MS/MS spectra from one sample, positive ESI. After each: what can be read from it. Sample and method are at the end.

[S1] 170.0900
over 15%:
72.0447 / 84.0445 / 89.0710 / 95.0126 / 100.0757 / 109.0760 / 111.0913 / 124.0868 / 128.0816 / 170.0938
Small ions: 128.0816 C5H10N3O+, 111.0913 C6H11N2+, 100.0757 C5H10NO+, 89.0710 C3H9N2O+, 72.0447 C3H6NO+. RT 533 s.

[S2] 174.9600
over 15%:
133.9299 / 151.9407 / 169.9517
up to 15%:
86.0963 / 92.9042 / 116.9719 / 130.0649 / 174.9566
Reads as inorganic or metal-containing ion. Estimated probability 0.80. RT 534 s.

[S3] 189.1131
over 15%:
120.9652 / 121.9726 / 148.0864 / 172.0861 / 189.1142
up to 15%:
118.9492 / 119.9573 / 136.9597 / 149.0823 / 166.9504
Reads as inorganic or metal-containing ion. Estimated probability 0.80. RT 536 s.

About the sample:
Source: Homo sapiens
Acquired on: Q Exactive
Study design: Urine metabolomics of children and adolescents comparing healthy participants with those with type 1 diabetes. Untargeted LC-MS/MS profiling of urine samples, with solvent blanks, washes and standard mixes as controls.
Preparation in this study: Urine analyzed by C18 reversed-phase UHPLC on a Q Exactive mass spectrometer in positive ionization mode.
Method: C18 RP-UHPLC positive mode, Q Exactive
Material: urine
Clinical group: healthy
Title: SEED Grants - - Urine
Repository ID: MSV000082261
